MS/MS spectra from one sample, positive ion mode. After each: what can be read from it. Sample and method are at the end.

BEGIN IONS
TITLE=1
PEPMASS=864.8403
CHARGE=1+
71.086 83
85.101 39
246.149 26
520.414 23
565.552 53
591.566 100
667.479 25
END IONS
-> Small ions: 85.101 C6H13+, 71.086 C5H11+.

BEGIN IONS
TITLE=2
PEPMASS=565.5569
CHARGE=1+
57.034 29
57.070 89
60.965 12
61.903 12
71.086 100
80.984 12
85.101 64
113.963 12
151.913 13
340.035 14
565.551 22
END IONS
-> Ranked ion formulas (unconfirmed): C37H73O3+, score 0.75. If right, neutral C37H72O3, [M+H]+. If C37H73O3+: main product ions: 85.101 C6H13+, 71.086 C5H11+, 57.070 C4H9+, 57.034 C3H5O+.

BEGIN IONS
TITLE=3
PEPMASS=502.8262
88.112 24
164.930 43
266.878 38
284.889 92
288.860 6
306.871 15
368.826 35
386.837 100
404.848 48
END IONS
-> Reads as inorganic or metal-containing ion.

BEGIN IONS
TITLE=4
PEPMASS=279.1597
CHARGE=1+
57.070 4
149.024 100 C8H5O3+
167.034 3
END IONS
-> Tentatively MEHP, CCCCC(CC)COC(=O)c1ccccc1C(=O)O (C16H22O4, [M+H]+). Likely class: Benzene and substituted derivatives.
Candidates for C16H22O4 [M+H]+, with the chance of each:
MEHP, CCCCC(CC)COC(=O)c1ccccc1C(=O)O 65%
Octyl hydrogen phthalate, CCCCCCCCOC(=O)c1ccccc1C(=O)O 4%
other 31%

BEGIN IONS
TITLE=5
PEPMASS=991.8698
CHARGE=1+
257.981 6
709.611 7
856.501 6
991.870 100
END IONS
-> The ion is C63H116NaO6+. This ion alone may not settle the call.

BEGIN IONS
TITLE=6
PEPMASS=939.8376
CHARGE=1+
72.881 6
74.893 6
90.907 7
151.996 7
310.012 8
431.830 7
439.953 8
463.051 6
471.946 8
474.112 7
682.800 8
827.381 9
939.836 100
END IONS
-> The ion is C59H112NaO6+. This ion alone may not settle the call.

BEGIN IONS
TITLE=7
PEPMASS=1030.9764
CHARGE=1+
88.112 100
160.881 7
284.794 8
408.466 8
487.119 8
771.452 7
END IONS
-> Best ion formula, uncertain: C66H128NO6+.

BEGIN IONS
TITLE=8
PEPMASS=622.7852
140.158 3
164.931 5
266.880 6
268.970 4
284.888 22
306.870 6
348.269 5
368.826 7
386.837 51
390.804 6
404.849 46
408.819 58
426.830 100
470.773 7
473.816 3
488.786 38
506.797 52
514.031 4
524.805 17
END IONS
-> Reads as inorganic or metal-containing ion.

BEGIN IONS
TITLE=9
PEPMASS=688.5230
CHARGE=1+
59.050 14 C3H7O+
89.060 85 C4H9O2+
123.088 9
133.086 100 C6H13O3+
177.112 23 C8H17O4+
212.937 9
239.264 10
265.259 10
268.052 10
337.034 10
343.182 11
503.306 18 C22H47O12+
END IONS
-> Likely formula C34H70O12 ([M+NH4]+, ion C34H74NO12+). Likely class: Organooxygen compounds.
Candidates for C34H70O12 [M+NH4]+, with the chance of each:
CCCCCCCCCCCCOCCOCCOCCOCCOCCOCCOCCOCCOCCOCCOCCO 36%
CCCCCCCCCCC(C)OCCOCCOCCOCCOCCOCCOCCOCCOCCOCCOCCO (in silico) 4%
other 60%

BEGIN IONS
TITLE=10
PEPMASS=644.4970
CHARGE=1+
63.015 6
75.090 6
89.060 79 C4H9O2+
98.860 8
115.112 7 C7H15O+
122.922 6
128.862 7
133.086 100 C6H13O3+
142.948 10
177.113 38 C8H17O4+
213.847 7
355.175 8
459.279 38 C20H43O11+
END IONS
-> Likely formula C32H66O11 ([M+NH4]+, ion C32H70NO11+).
Candidates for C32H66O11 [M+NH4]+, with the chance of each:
CCCCCCCCCCCCOCCOCCOCCOCCOCCOCCOCCOCCOCCOCCO 37%
CC(C)CC(C)CC(CC(C)C)OCCOCCOCCOCCOCCOCCOCCOCCOCCOCCO 6%
CCCCCCCCCCC(C)OCCOCCOCCOCCOCCOCCOCCOCCOCCOCCO (in silico) 4%
other 53%

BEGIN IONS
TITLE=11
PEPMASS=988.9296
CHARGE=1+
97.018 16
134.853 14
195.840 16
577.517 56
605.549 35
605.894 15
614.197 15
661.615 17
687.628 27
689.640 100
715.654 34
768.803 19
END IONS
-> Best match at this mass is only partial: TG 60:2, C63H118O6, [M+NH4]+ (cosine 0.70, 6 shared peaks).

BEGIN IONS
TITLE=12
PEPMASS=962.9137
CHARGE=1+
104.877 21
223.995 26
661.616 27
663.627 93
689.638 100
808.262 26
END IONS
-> The ion is C61H120NO6+.

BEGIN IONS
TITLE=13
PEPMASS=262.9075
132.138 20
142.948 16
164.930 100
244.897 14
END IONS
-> Reads as inorganic or metal-containing ion.

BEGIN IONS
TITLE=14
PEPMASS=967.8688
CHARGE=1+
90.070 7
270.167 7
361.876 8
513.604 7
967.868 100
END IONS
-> The ion is C61H116NaO6+. This ion alone may not settle the call.

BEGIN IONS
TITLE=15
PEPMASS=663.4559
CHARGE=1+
62.895 3
188.784 5
328.247 4
356.295 4
408.109 4
439.204 6 C26H32O4P+
495.266 95 C30H40O4P+
551.329 100 C34H48O4P+
607.391 41 C38H56O4P+
622.446 5
663.453 5 precursor
END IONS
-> Likely Tris(2,4-di-tert-butylphenyl)phosphate, CC(C)(C)c1ccc(OP(=O)(Oc2ccc(C(C)(C)C)cc2C(C)(C)C)Oc2ccc(C(C)(C)C)cc2C(C)(C)C)c(C(C)(C)C)c1 (C42H63O4P, [M+H]+). Likely class: Organic phosphoric acids and derivatives.
Candidates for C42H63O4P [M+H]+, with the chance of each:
Tris(2,4-di-tert-butylphenyl)phosphate, CC(C)(C)c1ccc(OP(=O)(Oc2ccc(C(C)(C)C)cc2C(C)(C)C)Oc2ccc(C(C)(C)C)cc2C(C)(C)C)c(C(C)(C)C)c1 79%
tris(3,5-ditert-butylphenyl) phosphate, CC(C)(C)c1cc(OP(=O)(Oc2cc(C(C)(C)C)cc(C(C)(C)C)c2)Oc2cc(C(C)(C)C)cc(C(C)(C)C)c2)cc(C(C)(C)C)c1 4%
other 17%

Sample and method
Organism: Homo sapiens
MS platform: Thermo Q Exactive Orbitrap
Preparation in this study: Single-phase butanol-methanol (1:1) extraction from cell plates with Splash Lipidomix internal standard; CSH C18 reversed-phase UPLC, Q Exactive Orbitrap, positive and negative ESI.
This injection: extract: butanol-methanol (1:1); method: positive polarity, reversed-phase C18; material: LNCaP AI cells; strain: LNCaP AI; chromatography: Reversed phase; Acquity CSH C18 (100 x 2.1mm, 1.7um)
Dataset: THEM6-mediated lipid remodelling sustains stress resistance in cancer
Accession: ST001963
